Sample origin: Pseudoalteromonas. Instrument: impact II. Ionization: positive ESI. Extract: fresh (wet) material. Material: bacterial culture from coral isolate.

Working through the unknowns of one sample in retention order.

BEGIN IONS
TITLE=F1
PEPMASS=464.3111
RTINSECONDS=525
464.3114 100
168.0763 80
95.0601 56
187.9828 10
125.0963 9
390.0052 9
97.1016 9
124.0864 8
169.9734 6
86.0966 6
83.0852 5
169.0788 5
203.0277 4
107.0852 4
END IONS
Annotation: Fragments with one fitting formula: 168.0763 C7H10N3O2+, 125.0963 C8H13O+, 124.0864 C6H10N3+, 97.1016 C7H13+, 95.0601 C5H7N2+, 86.0966 C5H12N+, 83.0852 C6H11+. Tentative formulas, best first: C25H42N3O5+ 0.25.

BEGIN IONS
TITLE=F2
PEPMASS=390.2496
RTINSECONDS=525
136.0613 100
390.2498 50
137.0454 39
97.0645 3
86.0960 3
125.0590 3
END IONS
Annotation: No annotation.

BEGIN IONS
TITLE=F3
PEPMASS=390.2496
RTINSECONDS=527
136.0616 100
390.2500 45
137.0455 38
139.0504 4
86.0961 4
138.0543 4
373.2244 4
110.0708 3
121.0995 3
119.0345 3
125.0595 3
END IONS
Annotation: Fragments with one fitting formula: 136.0616 C5H6N5+. Possible markers: 136.0616 (protonated adenine). Tentative formulas, best first: C20H32N5O3+ 0.23.

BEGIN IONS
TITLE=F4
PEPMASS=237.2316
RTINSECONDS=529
237.2322 100 C15H29N2+ (precursor)
152.1302 32
151.1224 9 C9H15N2+ loss of C6H14
194.1780 7
179.1552 6 C11H19N2+ loss of C4H10
230.1989 6
181.1697 5 C11H21N2+ loss of C4H8
207.1850 5 C13H23N2+ loss of C2H6
END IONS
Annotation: Likely formula C15H28N2 ([M+H]+, ion C15H29N2+). Estimated probability 0.88.
Candidates for C15H28N2 [M+H]+, with the chance of each: CC(C)Cc1nc(CC(C)C)c(CC(C)C)[nH]1 (in silico): 0.16; not listed: 0.84

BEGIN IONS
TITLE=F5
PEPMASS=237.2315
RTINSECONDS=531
237.2328 100 C15H29N2+ (precursor)
152.1308 24
151.1234 13 C9H15N2+ loss of C6H14
194.1776 8
230.2008 7
109.0761 5 C6H9N2+
END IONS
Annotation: Likely formula C15H28N2 ([M+H]+, ion C15H29N2+). Estimated probability 0.89.
Candidates for C15H28N2 [M+H]+, with the chance of each: CC(C)Cc1nc(CC(C)C)c(CC(C)C)[nH]1 (in silico): 0.16; not listed: 0.84

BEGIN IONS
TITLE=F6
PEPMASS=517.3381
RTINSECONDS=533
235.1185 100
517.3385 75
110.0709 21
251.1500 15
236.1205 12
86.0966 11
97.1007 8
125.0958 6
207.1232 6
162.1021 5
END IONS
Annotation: Fragments with one fitting formula: 125.0958 C8H13O+, 110.0709 C5H8N3+, 97.1007 C7H13+, 86.0966 C5H12N+. Possible markers: 110.0709 (histidine immonium). Tentative formulas, best first: C28H45N4O5+ 0.22.

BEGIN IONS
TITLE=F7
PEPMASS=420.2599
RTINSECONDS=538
152.0564 100 C5H6N5O+
420.2607 51 C21H34N5O4+ (precursor)
191.1019 9 C7H15N2O4+
402.2486 8 C21H32N5O3+ loss of H2O
86.0600 7 C4H8NO+
153.0590 6
135.0301 5 C5H3N4O+
131.0816 5 C5H11N2O2+
114.0550 4 C5H8NO2+
97.1009 4 C7H13+
125.0961 4
403.2514 2
107.0848 2
148.0867 2
END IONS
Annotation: Likely formula C21H33N5O4 ([M+H]+, ion C21H34N5O4+). Likely class: Imidazopyrimidines. Estimated probability 0.89.
Candidates for C21H33N5O4 [M+H]+, with the chance of each: O=C(O)CCCCCCCCCCCCCCC(=O)Nc1nc2[nH]cnc2c(=O)[nH]1 (in silico): 0.23; not listed: 0.77

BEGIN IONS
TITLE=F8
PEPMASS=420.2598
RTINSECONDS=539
152.0563 100 C5H6N5O+
420.2600 54 C21H34N5O4+ (precursor)
402.2497 9 C21H32N5O3+ loss of H2O
191.1020 7 C7H15N2O4+
153.0589 7
86.0600 6 C4H8NO+
135.0298 6 C5H3N4O+
131.0819 4 C5H11N2O2+
97.1011 4
114.0547 3
125.0952 3
END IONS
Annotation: Likely formula C21H33N5O4 ([M+H]+, ion C21H34N5O4+). Likely class: Imidazopyrimidines. Estimated probability 0.90.
Candidates for C21H33N5O4 [M+H]+, with the chance of each: O=C(O)CCCCCCCCCCCCCCC(=O)Nc1nc2[nH]cnc2c(=O)[nH]1 (in silico): 0.23; not listed: 0.77

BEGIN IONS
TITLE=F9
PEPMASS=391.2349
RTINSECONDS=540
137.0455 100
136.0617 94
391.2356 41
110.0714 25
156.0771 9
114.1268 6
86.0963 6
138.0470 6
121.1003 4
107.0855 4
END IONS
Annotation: Fragments with one fitting formula: 136.0617 C5H6N5+, 110.0714 C5H8N3+, 86.0963 C5H12N+. Possible markers: 136.0617 (protonated adenine), 110.0714 (histidine immonium).

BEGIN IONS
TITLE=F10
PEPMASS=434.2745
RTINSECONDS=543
152.0565 100 C5H6N5O+
434.2748 48 C22H36N5O4+ (precursor)
100.1119 7 C6H14N+
86.0965 6 C5H12N+
153.0583 5
135.0298 4 C5H3N4O+
END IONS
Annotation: Likely formula C22H35N5O4 ([M+H]+, ion C22H36N5O4+). Estimated probability 0.88.
Candidates for C22H35N5O4 [M+H]+, with the chance of each: O=C(O)CCCCCCCCCCCCCCCC(=O)Nc1nc2[nH]cnc2c(=O)[nH]1 (in silico): 0.20; not listed: 0.80

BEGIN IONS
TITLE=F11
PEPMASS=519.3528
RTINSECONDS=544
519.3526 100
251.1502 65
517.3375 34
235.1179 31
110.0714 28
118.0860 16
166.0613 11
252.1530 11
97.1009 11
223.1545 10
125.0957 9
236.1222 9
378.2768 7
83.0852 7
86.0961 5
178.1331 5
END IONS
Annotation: Fragments with one fitting formula: 118.0860 C5H12NO2+, 110.0714 C5H8N3+, 97.1009 C7H13+, 86.0961 C5H12N+, 83.0852 C6H11+. Possible markers: 110.0714 (histidine immonium).

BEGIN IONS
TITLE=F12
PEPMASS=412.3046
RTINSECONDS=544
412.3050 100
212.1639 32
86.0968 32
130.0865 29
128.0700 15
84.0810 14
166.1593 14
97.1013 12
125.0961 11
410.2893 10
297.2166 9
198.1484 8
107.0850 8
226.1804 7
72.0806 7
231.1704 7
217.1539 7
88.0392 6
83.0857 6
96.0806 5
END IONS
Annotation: Fragments with one fitting formula: 166.1593 C11H20N+, 130.0865 C6H12NO2+, 125.0961 C8H13O+, 107.0850 C8H11+, 97.1013 C7H13+, 96.0806 C6H10N+, 88.0392 C3H6NO2+, 86.0968 C5H12N+, 84.0810 C5H10N+, 83.0857 C6H11+, 72.0806 C4H10N+. Possible markers: 86.0968 (leucine or isoleucine immonium), 84.0810 (lysine or pipecolate immonium). Tentative formulas, best first: C23H42NO5+ 0.42.

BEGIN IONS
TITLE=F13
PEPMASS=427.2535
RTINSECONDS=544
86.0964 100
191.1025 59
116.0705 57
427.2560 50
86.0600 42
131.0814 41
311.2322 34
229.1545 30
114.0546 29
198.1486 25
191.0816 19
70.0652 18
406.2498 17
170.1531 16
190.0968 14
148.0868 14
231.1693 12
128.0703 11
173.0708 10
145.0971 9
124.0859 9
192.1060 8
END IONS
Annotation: Fragments with one fitting formula: 148.0868 C8H10N3+, 145.0971 C6H13N2O2+, 131.0814 C5H11N2O2+, 128.0703 C6H10NO2+, 116.0705 C5H10NO2+, 114.0546 C5H8NO2+, 86.0964 C5H12N+, 86.0600 C4H8NO+, 70.0652 C4H8N+. Possible markers: 86.0964 (leucine or isoleucine immonium), 70.0652 (proline immonium).

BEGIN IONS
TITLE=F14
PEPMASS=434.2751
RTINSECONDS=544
152.0565 100 C5H6N5O+
434.2758 43 C22H36N5O4+ (precursor)
153.0587 8
135.0310 4 C5H3N4O+
86.0966 4 C5H12N+
100.1117 3
136.0612 3
120.0829 3
97.1014 3
202.1577 3
END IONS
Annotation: Likely formula C22H35N5O4 ([M+H]+, ion C22H36N5O4+). Estimated probability 0.87.
Candidates for C22H35N5O4 [M+H]+, with the chance of each: O=C(O)CCCCCCCCCCCCCCCC(=O)Nc1nc2[nH]cnc2c(=O)[nH]1 (in silico): 0.20; not listed: 0.80

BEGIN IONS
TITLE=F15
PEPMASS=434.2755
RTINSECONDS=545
152.0565 100 C5H6N5O+
434.2759 43 C22H36N5O4+ (precursor)
153.0575 7
135.0289 5
86.0956 3
END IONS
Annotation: Likely formula C22H35N5O4 ([M+H]+, ion C22H36N5O4+). Estimated probability 0.88.
Candidates for C22H35N5O4 [M+H]+, with the chance of each: O=C(O)CCCCCCCCCCCCCCCC(=O)Nc1nc2[nH]cnc2c(=O)[nH]1 (in silico): 0.20; not listed: 0.80
